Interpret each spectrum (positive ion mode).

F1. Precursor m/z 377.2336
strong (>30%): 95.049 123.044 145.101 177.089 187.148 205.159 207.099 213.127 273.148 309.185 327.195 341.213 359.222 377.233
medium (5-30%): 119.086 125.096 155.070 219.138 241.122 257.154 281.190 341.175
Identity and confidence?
Likely formula C22H32O5 ([M+H]+, ion C22H33O5+). Likely class: Prenol lipids. Confidence 0.74. RT 233 s.
Peaks:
m/z 377.233 precursor
m/z 359.222 C22H31O4+ (loss of H2O)
m/z 327.195 C21H27O3+ (loss of CH6O2)
m/z 309.185 C21H25O2+ (loss of CH8O3)
m/z 281.190 C20H25O+ (loss of C2H8O4)
m/z 273.148 C17H21O3+
m/z 257.154 C17H21O2+
m/z 219.138 C14H19O2+
m/z 213.127 C15H17O+
m/z 205.159 C14H21O+
m/z 187.148 C14H19+
m/z 155.070 C8H11O3+
m/z 145.101 C11H13+
m/z 125.096 C8H13O+
m/z 123.044 C7H7O2+
m/z 119.086 C9H11+
m/z 95.049 C6H7O+

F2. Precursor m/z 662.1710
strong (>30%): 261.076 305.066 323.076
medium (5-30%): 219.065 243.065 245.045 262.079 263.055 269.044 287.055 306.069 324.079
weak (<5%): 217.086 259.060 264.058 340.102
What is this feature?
Likely formula C15H14O8 ([2M+NH4]+, ion C30H32NO16+). This ion alone may not settle the call. Confidence 0.72. RT 212 s.
Peaks:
m/z 323.076 C15H15O8+
m/z 305.066 C15H13O7+
m/z 287.055 C15H11O6+
m/z 269.044 C15H9O5+
m/z 263.055 C13H11O6+
m/z 261.076 C14H13O5+
m/z 245.045 C13H9O5+
m/z 243.065 C14H11O4+
m/z 219.065 C12H11O4+

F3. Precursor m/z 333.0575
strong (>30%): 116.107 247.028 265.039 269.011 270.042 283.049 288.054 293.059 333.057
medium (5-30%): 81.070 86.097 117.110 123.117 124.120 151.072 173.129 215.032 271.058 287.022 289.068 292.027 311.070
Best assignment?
Best ion formula, uncertain: C14H14NaO8+. This ion alone may not settle the call. Some main peaks are unassigned, so the spectrum may be mixed. RT 166 s.

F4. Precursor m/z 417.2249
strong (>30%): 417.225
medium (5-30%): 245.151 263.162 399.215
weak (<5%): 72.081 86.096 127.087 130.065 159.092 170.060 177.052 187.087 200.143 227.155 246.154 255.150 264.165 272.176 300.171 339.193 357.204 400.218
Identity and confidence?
Likely formula C22H34O6 ([M+Na]+, ion C22H34NaO6+). Confidence 0.90. RT 216 s.
Peaks:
m/z 417.225 precursor
m/z 399.215 C22H32NaO5+ (loss of H2O)
m/z 339.193 C20H28NaO3+ (loss of C2H6O3)
m/z 263.162 C14H24NaO3+
m/z 245.151 C14H22NaO2+
m/z 177.052 C8H10NaO3+

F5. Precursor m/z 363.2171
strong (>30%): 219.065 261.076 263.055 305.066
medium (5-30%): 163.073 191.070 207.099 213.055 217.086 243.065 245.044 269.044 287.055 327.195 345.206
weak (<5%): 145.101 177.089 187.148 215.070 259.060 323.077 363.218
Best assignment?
Likely formula C21H30O5 ([M+H]+, ion C21H31O5+). Some main peaks are unassigned, so the spectrum may be mixed. RT 219 s.

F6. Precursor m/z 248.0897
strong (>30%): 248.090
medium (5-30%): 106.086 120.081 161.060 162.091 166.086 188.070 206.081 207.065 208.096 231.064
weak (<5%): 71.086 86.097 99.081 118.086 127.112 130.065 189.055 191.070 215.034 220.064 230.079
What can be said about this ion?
Best ion formula, uncertain: C11H15NNaO4+. Confidence 0.59. RT 169 s.
Peaks:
m/z 248.090 precursor
m/z 230.079 C11H13NNaO3+ (loss of H2O)
m/z 207.065 C11H11O4+ (loss of H4NNa)
m/z 206.081 C11H12NO3+ (loss of H3NaO)
m/z 191.070 C11H11O3+ (loss of H4NNaO)
m/z 189.055 C11H9O3+ (loss of H6NNaO)
m/z 188.070 C11H10NO2+ (loss of H5NaO2)
m/z 166.086 C9H12NO2+ (loss of C2H3NaO2)
m/z 162.091 C10H12NO+ (loss of CH3NaO3)
m/z 161.060 C10H9O2+ (loss of CH6NNaO2)
m/z 130.065 C9H8N+
m/z 127.112 C8H15O+
m/z 120.081 C8H10N+
m/z 118.086 C5H12NO2+
m/z 106.086 C4H12NO2+
m/z 99.081 C6H11O+
m/z 86.097 C5H12N+
m/z 71.086 C5H11+

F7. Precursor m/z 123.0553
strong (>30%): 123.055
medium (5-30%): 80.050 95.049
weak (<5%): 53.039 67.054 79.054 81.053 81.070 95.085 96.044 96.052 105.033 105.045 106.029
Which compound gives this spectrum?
Composition C6H7N2O+; not identified further. RT 184 s.

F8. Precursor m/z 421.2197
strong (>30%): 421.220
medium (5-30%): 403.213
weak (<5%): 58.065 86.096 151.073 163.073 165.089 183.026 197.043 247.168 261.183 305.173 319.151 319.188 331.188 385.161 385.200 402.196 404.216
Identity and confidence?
Likely formula C21H34O7 ([M+Na]+, ion C21H34NaO7+). RT 223 s.

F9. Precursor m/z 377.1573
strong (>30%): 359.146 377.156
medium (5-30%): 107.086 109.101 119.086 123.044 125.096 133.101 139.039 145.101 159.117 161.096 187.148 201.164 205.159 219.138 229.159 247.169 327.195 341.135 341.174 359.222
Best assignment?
Likely formula C18H26O7 ([M+Na]+, ion C18H26NaO7+). Confidence 0.87. RT 220 s.
Peaks:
m/z 377.156 precursor
m/z 359.146 C18H24NaO6+ (loss of H2O)
m/z 247.169 C16H23O2+
m/z 229.159 C16H21O+
m/z 219.138 C14H19O2+
m/z 205.159 C14H21O+
m/z 201.164 C15H21+
m/z 187.148 C14H19+
m/z 161.096 C11H13O+
m/z 159.117 C12H15+
m/z 145.101 C11H13+
m/z 139.039 C7H7O3+
m/z 133.101 C10H13+
m/z 125.096 C8H13O+
m/z 123.044 C7H7O2+
m/z 119.086 C9H11+
m/z 109.101 C8H13+
m/z 107.086 C8H11+

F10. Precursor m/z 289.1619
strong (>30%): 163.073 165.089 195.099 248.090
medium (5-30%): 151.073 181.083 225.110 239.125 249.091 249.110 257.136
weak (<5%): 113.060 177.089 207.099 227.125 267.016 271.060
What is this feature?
Best ion formula, uncertain: C10H21N6O4+. RT 161 s.

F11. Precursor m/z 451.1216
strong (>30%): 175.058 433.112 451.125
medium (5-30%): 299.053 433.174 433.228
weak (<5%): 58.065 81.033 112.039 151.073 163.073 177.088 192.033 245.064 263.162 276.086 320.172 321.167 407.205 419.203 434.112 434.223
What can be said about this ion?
Mass differences fit H2O to 433.112. Low-mass fragments fit 58.065 C3H8N+. Formula: undetermined. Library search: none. RT 187 s.

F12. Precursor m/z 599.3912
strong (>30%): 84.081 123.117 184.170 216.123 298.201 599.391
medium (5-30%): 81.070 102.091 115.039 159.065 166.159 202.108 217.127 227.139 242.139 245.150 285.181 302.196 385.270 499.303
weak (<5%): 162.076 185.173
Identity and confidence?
Best ion formula, uncertain: C31H55N2O9+. Confidence 0.67. RT 161 s.
Peaks:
m/z 599.391 precursor
m/z 499.303 C25H43N2O8+
m/z 385.270 C20H37N2O5+
m/z 302.196 C15H28NO5+
m/z 298.201 C16H28NO4+
m/z 285.181 C14H25N2O4+
m/z 245.150 C11H21N2O4+
m/z 242.139 C12H20NO4+
m/z 227.139 C11H19N2O3+
m/z 216.123 C10H18NO4+
m/z 202.108 C9H16NO4+
m/z 184.170 C11H22NO+
m/z 166.159 C11H20N+
m/z 162.076 C6H12NO4+
m/z 159.065 C7H11O4+
m/z 123.117 C9H15+
m/z 115.039 C5H7O3+
m/z 102.091 C5H12NO+
m/z 84.081 C5H10N+
m/z 81.070 C6H9+

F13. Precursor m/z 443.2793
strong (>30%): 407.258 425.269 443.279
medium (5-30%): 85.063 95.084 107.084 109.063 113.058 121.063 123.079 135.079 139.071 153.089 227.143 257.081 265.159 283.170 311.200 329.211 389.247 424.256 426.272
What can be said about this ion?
Composition C27H39O5+; not identified further. A better scan would help confirm this. Confidence 0.93. RT 239 s.
Peaks:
m/z 443.279 precursor
m/z 425.269 C27H37O4+ (loss of H2O)
m/z 407.258 C27H35O3+ (loss of 2 H2O)
m/z 389.247 C27H33O2+ (loss of 3 H2O)
m/z 329.211 C21H29O3+
m/z 311.200 C21H27O2+
m/z 283.170 C19H23O2+
m/z 265.159 C19H21O+
m/z 257.081 C15H13O4+
m/z 227.143 C16H19O+

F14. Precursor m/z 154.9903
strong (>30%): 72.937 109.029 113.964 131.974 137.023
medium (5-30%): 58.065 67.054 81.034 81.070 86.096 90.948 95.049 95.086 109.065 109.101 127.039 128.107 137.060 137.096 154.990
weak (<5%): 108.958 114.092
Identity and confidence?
Likely iron adduct ion: FeC4H7N2O+. Confidence 0.93. RT 162 s.

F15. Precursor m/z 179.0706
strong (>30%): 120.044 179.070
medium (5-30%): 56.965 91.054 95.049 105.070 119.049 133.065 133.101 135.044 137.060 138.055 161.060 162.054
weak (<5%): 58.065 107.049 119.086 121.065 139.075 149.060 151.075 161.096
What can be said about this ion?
Likely formula C10H10O3 ([M+H]+, ion C10H11O3+). RT 196 s.

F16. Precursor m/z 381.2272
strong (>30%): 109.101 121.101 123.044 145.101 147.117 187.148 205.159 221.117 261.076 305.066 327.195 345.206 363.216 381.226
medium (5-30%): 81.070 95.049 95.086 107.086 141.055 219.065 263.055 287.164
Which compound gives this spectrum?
Likely formula C21H32O6 ([M+H]+, ion C21H33O6+). Confidence 0.84. RT 208 s.
Peaks:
m/z 381.226 precursor
m/z 363.216 C21H31O5+ (loss of H2O)
m/z 345.206 C21H29O4+ (loss of 2 H2O)
m/z 327.195 C21H27O3+ (loss of 3 H2O)
m/z 287.164 C18H23O3+ (loss of C3H10O3)
m/z 221.117 C13H17O3+
m/z 205.159 C14H21O+
m/z 187.148 C14H19+
m/z 147.117 C11H15+
m/z 145.101 C11H13+
m/z 141.055 C7H9O3+
m/z 123.044 C7H7O2+
m/z 109.101 C8H13+
m/z 107.086 C8H11+
m/z 95.086 C7H11+
m/z 95.049 C6H7O+
m/z 81.070 C6H9+

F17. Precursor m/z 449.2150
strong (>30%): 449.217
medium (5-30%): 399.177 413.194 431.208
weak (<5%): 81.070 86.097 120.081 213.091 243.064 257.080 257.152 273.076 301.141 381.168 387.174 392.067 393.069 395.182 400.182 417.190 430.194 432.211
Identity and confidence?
Best ion formula, uncertain: C22H34NaO8+. RT 237 s.

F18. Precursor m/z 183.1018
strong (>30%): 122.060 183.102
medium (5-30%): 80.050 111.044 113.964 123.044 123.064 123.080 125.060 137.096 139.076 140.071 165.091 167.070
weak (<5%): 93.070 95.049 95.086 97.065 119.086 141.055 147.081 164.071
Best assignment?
Likely formula C10H14O3 ([M+H]+, ion C10H15O3+). RT 182 s.

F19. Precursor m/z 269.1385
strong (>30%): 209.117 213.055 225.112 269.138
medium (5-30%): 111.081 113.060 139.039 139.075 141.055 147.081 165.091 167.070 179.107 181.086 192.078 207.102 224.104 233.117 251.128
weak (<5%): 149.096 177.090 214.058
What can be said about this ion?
Composition C14H21O5+; not identified further. Confidence 1.00. RT 217 s.
Peaks:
m/z 269.138 precursor
m/z 251.128 C14H19O4+ (loss of H2O)
m/z 233.117 C14H17O3+ (loss of 2 H2O)
m/z 225.112 C12H17O4+ (loss of C2H4O)
m/z 224.104 C12H16O4+•
m/z 209.117 C12H17O3+ (loss of C2H4O2)
m/z 207.102 C12H15O3+ (loss of C2H6O2)
m/z 192.078 C11H12O3+•
m/z 181.086 C10H13O3+ (loss of C4H8O2)
m/z 179.107 C11H15O2+ (loss of C3H6O3)
m/z 177.090 C11H13O2+ (loss of C3H8O3)
m/z 167.070 C9H11O3+
m/z 165.091 C10H13O2+
m/z 149.096 C10H13O+
m/z 147.081 C10H11O+
m/z 141.055 C7H9O3+
m/z 139.075 C8H11O2+
m/z 139.039 C7H7O3+
m/z 113.060 C6H9O2+
m/z 111.081 C7H11O+

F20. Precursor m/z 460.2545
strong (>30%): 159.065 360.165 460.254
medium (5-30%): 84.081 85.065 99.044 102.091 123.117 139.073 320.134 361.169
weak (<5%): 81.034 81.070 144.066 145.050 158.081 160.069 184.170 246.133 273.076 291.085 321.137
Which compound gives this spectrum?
Likely formula C22H37NO9 ([M+H]+, ion C22H38NO9+). Confidence 0.79. RT 190 s.
Structure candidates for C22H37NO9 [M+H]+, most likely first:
COC(=O)CCC(=O)OCCOC(=O)CCC(=O)OCCN1C(C)(C)CC(O)CC1(C)C (in silico), p=18%
none of these, p=82%
Peaks:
m/z 460.254 precursor
m/z 360.165 C16H26NO8+
m/z 320.134 C13H22NO8+
m/z 246.133 C11H20NO5+
m/z 184.170 C11H22NO+
m/z 159.065 C7H11O4+
m/z 145.050 C6H9O4+
m/z 144.066 C6H10NO3+
m/z 123.117 C9H15+
m/z 102.091 C5H12NO+
m/z 99.044 C5H7O2+
m/z 85.065 C5H9O+
m/z 84.081 C5H10N+

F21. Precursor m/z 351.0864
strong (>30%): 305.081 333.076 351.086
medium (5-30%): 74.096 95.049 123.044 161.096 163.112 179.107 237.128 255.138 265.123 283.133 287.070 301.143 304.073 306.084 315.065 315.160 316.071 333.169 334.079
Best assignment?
Likely formula C20H14O6 ([M+H]+, ion C20H15O6+). Confidence 0.87. RT 237 s.
Structure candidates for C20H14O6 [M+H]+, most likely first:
Stemphyltoxin II, O=C1CCC2(O)c3c(ccc(O)c31)-c1ccc(O)c3c1C2C1OC1C3=O, p=10%
O=C1C=Cc2c3c4c(c(O)ccc4c4ccc(O)c1c24)C(O)C(O)C3O, p=9%
Alteichin, O=C1CC(O)C2c3c(ccc(O)c31)-c1ccc(O)c3c1C2(O)C=CC3=O, p=4%
none of these, p=77%
Peaks:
m/z 351.086 precursor
m/z 333.076 C20H13O5+ (loss of H2O)
m/z 315.065 C20H11O4+ (loss of 2 H2O)
m/z 305.081 C19H13O4+ (loss of CH2O2)
m/z 304.073 C19H12O4+•
m/z 287.070 C19H11O3+ (loss of CH2O2 + H2O)
m/z 123.044 C7H7O2+
m/z 95.049 C6H7O+

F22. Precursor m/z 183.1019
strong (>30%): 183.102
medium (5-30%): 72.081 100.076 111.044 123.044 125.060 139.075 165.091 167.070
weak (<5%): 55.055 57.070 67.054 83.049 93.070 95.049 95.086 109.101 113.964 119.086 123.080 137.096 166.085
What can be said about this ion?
Composition C10H15O3+; not identified further. Confidence 0.98. RT 225 s.
Peaks:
m/z 183.102 precursor
m/z 167.070 C9H11O3+ (loss of CH4)
m/z 165.091 C10H13O2+ (loss of H2O)
m/z 139.075 C8H11O2+ (loss of C2H4O)
m/z 137.096 C9H13O+ (loss of CH2O2)
m/z 125.060 C7H9O2+ (loss of C3H6O)
m/z 123.080 C8H11O+ (loss of C2H4O2)
m/z 123.044 C7H7O2+ (loss of C3H8O)
m/z 119.086 C9H11+ (loss of CH2O2 + H2O)
m/z 111.044 C6H7O2+ (loss of C4H8O)
m/z 109.101 C8H13+ (loss of C2H2O3)
m/z 95.086 C7H11+ (loss of C3H4O3)
m/z 95.049 C6H7O+ (loss of C4H8O2)
m/z 93.070 C7H9+ (loss of C3H6O3)
m/z 83.049 C5H7O+
m/z 67.054 C5H7+
m/z 57.070 C4H9+
m/z 55.055 C4H7+

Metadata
Sample origin: Alternaria
Acquired on: Q Exactive
Preparation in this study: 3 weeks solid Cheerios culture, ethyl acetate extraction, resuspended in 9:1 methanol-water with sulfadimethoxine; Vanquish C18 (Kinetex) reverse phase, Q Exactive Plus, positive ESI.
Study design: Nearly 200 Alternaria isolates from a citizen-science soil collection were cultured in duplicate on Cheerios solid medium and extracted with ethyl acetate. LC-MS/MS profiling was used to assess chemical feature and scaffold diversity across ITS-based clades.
Material: fungal culture extract
Time: 3 weeks
Method: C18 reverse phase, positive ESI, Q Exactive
Extract: ethyl acetate
Study: Chemical and Genetic Fungal Diversity
Accession: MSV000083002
